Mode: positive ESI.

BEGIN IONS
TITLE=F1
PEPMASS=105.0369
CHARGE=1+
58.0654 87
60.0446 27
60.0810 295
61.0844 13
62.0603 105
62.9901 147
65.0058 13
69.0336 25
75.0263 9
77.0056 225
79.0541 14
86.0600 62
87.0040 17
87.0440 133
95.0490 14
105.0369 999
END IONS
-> C4H9OS+; most likely C4H8OS as [M+H]+. No structure assigned. Eluted at 0.3 min.

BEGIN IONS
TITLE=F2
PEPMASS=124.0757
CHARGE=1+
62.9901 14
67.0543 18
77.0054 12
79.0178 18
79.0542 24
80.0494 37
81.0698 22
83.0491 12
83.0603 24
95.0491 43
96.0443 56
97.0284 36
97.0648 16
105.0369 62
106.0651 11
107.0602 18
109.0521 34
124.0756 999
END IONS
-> C7H10NO+; most likely C7H9NO as [M+H]+. No structure assigned. Confidence 0.90. Eluted at 0.5 min.
Chance of each structure for C7H9NO [M+H]+: 2-Amino-4-methylphenol, Cc1ccc(O)c(N)c1 (34%) | 4-hydroxy-6-methylaniline, Cc1cc(O)ccc1N (11%) | 5-methyl-4H-azepin-6-ol, CC1=C(O)C=NC=CC1 (4%) | none of these (51%)
Peaks: 67.0543: C5H7+ loss of C2H3NO | 79.0178: C5H3O+ loss of C2H7N | 79.0542: C6H7+ loss of CH3NO | 80.0494: C5H6N+ loss of C2H4O | 81.0698: C6H9+ loss of HNCO | 83.0491: C5H7O+ loss of C2H3N | 95.0491: C6H7O+ loss of CH3N | 96.0443: C5H6NO+ loss of C2H4 | 97.0648: C6H9O+ loss of HCN | 106.0651: C7H8N+ loss of H2O | 109.0521: C6H7NO+• | 124.0756: C7H10NO+ (precursor)

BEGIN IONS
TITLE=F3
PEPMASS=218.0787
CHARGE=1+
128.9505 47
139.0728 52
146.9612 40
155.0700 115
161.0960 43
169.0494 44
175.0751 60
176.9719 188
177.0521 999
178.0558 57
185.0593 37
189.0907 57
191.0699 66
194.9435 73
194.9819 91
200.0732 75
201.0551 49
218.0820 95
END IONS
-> C10H13NNaO3+; most likely C10H13NO3 as [M+Na]+. No structure assigned. Confidence 0.79. Eluted at 0.7 min.
Peaks: 155.0700: C8H11O3+ loss of C2H2NNa | 177.0521: C8H10NaO3+ loss of C2H3N

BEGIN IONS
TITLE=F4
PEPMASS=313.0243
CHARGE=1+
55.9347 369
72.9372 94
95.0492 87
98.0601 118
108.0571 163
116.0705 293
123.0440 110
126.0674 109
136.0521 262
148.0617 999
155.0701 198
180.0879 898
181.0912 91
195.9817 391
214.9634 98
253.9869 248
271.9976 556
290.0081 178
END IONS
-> Reads as iron adduct ion (FeC11H15NO6+). Confidence 0.74. Eluted at 0.7 min.

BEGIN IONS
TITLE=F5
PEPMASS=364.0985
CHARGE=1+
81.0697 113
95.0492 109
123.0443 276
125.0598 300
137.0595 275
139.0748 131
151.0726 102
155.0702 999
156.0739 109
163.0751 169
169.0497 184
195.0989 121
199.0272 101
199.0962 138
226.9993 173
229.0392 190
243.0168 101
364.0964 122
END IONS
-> By mass alone: 169.0497 C8H9O4+, 155.0702 C8H11O3+, 125.0598 C7H9O2+, 123.0443 C7H7O2+, 95.0492 C6H7O+, 81.0697 C6H9+. Eluted at 0.8 min.

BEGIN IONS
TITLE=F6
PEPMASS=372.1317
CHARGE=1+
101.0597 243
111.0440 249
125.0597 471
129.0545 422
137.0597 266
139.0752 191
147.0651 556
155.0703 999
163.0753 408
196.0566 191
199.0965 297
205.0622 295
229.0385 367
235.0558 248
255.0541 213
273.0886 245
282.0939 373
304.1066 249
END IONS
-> By mass alone: 155.0703 C8H11O3+, 147.0651 C6H11O4+, 139.0752 C8H11O2+, 137.0597 C8H9O2+, 129.0545 C6H9O3+, 125.0597 C7H9O2+, 111.0440 C6H7O2+, 101.0597 C5H9O2+. Eluted at 0.9 min.

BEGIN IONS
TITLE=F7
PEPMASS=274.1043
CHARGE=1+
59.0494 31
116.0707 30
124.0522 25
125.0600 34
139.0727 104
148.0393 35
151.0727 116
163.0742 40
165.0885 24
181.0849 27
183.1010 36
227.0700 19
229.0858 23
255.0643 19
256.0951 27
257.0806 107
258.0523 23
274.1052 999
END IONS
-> Tentative composition C13H17NNaO4+. This scan alone may not settle the call. Confidence 0.70. Eluted at 2.9 min.
Peaks: 59.0494: C3H7O+ | 116.0707: C5H10NO2+ loss of C8H7NaO2 | 124.0522: C7H8O2+• | 125.0600: C7H9O2+ loss of C6H8NNaO2 | 139.0727: C6H12NaO2+ loss of C7H5NO2 | 148.0393: C8H6NO2+ loss of C5H11NaO2 | 151.0727: C7H12NaO2+ loss of C6H5NO2 | 165.0885: C8H14NaO2+ loss of C5H3NO2 | 181.0849: C10H13O3+ loss of C3H4NNaO | 183.1010: C10H15O3+ loss of C3H2NNaO | 256.0951: C13H15NNaO3+ loss of H2O | 274.1052: C13H17NNaO4+ (precursor)

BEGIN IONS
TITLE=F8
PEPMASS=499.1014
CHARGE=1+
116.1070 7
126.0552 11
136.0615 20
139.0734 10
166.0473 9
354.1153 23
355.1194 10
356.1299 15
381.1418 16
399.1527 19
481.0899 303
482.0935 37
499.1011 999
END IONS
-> Precursor loses H2O to 481.0899. By mass alone: 136.0615 C5H6N5+. Eluted at 3.1 min.

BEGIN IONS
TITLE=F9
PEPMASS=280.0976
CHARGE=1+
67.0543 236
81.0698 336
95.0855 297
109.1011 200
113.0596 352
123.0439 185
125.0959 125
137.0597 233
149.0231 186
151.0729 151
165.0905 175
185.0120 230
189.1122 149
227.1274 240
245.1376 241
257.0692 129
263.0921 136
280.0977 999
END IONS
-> By mass alone: 125.0959 C8H13O+, 113.0596 C6H9O2+, 95.0855 C7H11+, 81.0698 C6H9+, 67.0543 C5H7+. Eluted at 3.4 min.

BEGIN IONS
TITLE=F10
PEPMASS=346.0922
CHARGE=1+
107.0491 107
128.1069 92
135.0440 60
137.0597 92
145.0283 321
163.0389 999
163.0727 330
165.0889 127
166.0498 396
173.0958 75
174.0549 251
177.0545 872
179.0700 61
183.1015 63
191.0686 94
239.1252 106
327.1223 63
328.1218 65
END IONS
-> C17H16NO7+; most likely C17H15NO7 as [M+H]+. No structure assigned. Confidence 0.71. Eluted at 3.7 min.
Peaks: 107.0491: C7H7O+ | 135.0440: C8H7O2+ | 137.0597: C8H9O2+ | 145.0283: C9H5O2+ | 163.0389: C9H7O3+ loss of C8H9NO4 | 166.0498: C8H8NO3+ loss of C9H8O4 | 173.0958: C12H13O+ loss of C5H3NO6 | 174.0549: C10H8NO2+ loss of C7H8O5 | 177.0545: C10H9O3+ loss of C7H7NO4 | 179.0700: C10H11O3+ loss of C7H5NO4

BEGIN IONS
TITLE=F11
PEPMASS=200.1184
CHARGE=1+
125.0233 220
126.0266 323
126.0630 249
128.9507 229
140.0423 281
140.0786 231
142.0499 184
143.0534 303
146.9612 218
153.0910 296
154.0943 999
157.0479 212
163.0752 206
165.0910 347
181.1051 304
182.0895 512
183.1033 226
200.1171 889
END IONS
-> No confident match or formula. Eluted at 4.3 min.

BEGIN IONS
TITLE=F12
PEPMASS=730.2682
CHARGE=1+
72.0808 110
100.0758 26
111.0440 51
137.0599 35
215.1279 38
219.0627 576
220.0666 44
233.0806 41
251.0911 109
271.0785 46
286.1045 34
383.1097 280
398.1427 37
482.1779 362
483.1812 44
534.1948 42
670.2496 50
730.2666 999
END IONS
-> By mass alone: 137.0599 C8H9O2+, 111.0440 C6H7O2+, 72.0808 C4H10N+. Eluted at 4.3 min.

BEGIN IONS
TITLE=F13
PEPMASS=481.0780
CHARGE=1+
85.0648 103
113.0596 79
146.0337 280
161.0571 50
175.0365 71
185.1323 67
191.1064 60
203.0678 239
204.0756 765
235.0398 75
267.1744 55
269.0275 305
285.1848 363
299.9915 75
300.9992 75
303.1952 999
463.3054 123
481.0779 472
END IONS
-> By mass alone: 113.0596 C6H9O2+, 85.0648 C5H9O+. Eluted at 4.5 min.

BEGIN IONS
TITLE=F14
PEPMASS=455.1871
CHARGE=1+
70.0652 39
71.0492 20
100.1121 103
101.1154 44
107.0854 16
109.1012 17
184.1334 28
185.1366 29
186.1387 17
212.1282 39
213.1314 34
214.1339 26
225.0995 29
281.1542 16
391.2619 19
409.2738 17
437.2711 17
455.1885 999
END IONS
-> By mass alone: 109.1012 C8H13+, 107.0854 C8H11+, 100.1121 C6H14N+, 71.0492 C4H7O+, 70.0652 C4H8N+. Eluted at 4.6 min.

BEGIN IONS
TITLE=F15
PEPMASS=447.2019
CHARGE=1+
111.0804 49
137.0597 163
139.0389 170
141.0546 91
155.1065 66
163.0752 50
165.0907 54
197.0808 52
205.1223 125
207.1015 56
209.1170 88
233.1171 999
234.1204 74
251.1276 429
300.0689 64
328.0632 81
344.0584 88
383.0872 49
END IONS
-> C24H31O8+; most likely C24H30O8 as [M+H]+. No structure assigned. Another ion of the same compound would help confirm this. Confidence 0.74. Eluted at 4.7 min.
Peaks: 111.0804: C7H11O+ | 137.0597: C8H9O2+ | 139.0389: C7H7O3+ | 141.0546: C7H9O3+ | 155.1065: C9H15O2+ | 163.0752: C10H11O2+ | 165.0907: C10H13O2+ | 197.0808: C10H13O4+ | 205.1223: C13H17O2+ | 207.1015: C12H15O3+ | 209.1170: C12H17O3+ | 233.1171: C14H17O3+ | 251.1276: C14H19O4+ loss of C10H12O4

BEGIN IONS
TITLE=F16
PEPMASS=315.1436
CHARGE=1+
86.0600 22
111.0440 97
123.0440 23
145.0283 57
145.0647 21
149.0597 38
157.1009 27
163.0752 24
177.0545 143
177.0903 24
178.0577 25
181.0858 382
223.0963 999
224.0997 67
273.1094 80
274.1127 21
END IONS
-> C15H23O7+; most likely C15H22O7 as [M+H]+. No structure assigned. Confidence 0.79. Eluted at 4.7 min.
Peaks: 111.0440: C6H7O2+ | 145.0283: C9H5O2+ loss of C6H18O5 | 181.0858: C10H13O3+ loss of C5H10O4 | 223.0963: C12H15O4+ loss of C3H8O3

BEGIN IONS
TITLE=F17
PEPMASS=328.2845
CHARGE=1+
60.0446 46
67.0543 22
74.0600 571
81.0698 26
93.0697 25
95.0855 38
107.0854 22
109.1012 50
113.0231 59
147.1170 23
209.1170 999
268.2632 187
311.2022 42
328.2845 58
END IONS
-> Tentative composition C19H38NO3+. This scan alone may not settle the call. Some main peaks are unassigned, so the spectrum may be mixed. Eluted at 6.0 min.

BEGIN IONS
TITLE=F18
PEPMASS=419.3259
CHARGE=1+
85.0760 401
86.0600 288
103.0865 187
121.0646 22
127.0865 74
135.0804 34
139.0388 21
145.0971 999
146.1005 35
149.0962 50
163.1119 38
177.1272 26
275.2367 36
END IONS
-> Formula candidates: C25H43N2O3+ (score 0.65, explains 89%). The first would be C25H42N2O3 as [M+H]+. If C25H43N2O3+: assigned ions: 149.0962 C10H13O+, 145.0971 C6H13N2O2+, 127.0865 C6H11N2O+, 103.0865 C4H11N2O+, 86.0600 C4H8NO+, 85.0760 C4H9N2+. Eluted at 6.7 min.

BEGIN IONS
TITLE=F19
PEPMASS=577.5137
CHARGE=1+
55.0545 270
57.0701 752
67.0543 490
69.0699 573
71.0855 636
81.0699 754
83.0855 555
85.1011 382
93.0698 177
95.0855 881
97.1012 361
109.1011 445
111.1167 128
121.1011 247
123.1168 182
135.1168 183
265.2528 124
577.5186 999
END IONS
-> Tentative composition C35H70NaO4+. Eluted at 9.2 min.
Peaks: 55.0545: C4H7+ | 57.0701: C4H9+ | 67.0543: C5H7+ | 69.0699: C5H9+ | 71.0855: C5H11+ | 81.0699: C6H9+ | 83.0855: C6H11+ | 85.1011: C6H13+ | 93.0698: C7H9+ | 95.0855: C7H11+ | 97.1012: C7H13+ | 109.1011: C8H13+ | 111.1167: C8H15+ | 121.1011: C9H13+ | 123.1168: C9H15+ | 135.1168: C10H15+ | 265.2528: C18H33O+ | 577.5186: C35H70NaO4+ (precursor)

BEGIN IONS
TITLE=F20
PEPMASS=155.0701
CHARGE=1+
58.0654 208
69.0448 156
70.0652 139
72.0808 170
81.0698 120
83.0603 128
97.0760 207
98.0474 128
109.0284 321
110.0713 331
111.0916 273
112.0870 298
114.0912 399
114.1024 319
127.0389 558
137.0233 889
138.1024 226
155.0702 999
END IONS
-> Precursor loses C2H4 to 127.0389, C2H6O to 109.0284, C2H2O3 to 81.0698. By mass alone: 127.0389 C6H7O3+, 110.0713 C5H8N3+, 109.0284 C6H5O2+, 97.0760 C5H9N2+, 83.0603 C4H7N2+, 81.0698 C6H9+. Eluted at 10.7 min.

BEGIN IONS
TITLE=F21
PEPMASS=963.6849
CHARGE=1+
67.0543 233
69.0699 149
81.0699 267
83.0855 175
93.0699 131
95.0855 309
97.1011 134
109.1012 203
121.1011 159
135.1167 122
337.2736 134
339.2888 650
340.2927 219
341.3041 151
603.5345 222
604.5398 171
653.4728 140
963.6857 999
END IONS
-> By mass alone: 135.1167 C10H15+, 121.1011 C9H13+, 109.1012 C8H13+, 97.1011 C7H13+, 95.0855 C7H11+, 93.0699 C7H9+, 83.0855 C6H11+, 81.0699 C6H9+, 69.0699 C5H9+, 67.0543 C5H7+. Eluted at 10.8 min.

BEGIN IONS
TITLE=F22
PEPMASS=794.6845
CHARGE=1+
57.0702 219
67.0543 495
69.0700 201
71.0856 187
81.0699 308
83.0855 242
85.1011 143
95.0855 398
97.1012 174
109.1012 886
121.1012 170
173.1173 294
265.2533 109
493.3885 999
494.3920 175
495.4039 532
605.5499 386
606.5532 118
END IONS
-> Tentative composition C48H92NO7+. Eluted at 10.8 min.
Peaks: 57.0702: C4H9+ | 67.0543: C5H7+ | 69.0700: C5H9+ | 71.0856: C5H11+ | 81.0699: C6H9+ | 83.0855: C6H11+ | 85.1011: C6H13+ | 95.0855: C7H11+ | 97.1012: C7H13+ | 109.1012: C8H13+ | 121.1012: C9H13+ | 173.1173: C9H17O3+ | 265.2533: C18H33O+ | 493.3885: C30H53O5+ | 495.4039: C30H55O5+ | 605.5499: C39H73O4+ loss of C9H19NO3

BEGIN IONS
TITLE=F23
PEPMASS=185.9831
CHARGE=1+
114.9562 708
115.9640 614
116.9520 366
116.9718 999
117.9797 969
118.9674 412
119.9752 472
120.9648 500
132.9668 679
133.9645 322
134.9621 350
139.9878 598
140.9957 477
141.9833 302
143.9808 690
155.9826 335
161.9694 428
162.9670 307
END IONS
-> Reads as inorganic or metal-containing ion. Confidence 0.80. Eluted at 12.1 min.

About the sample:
Species: Alternaria
MS platform: Q Exactive
Preparation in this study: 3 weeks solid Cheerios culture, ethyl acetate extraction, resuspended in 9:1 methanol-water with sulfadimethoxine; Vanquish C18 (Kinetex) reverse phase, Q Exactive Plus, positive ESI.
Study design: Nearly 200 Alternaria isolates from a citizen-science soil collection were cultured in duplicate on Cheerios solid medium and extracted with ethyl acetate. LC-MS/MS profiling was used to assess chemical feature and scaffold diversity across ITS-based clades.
This injection: time: 3 weeks; extract: ethyl acetate; material: fungal culture extract; method: C18 reverse phase, positive ESI, Q Exactive
Dataset: Chemical and Genetic Fungal Diversity
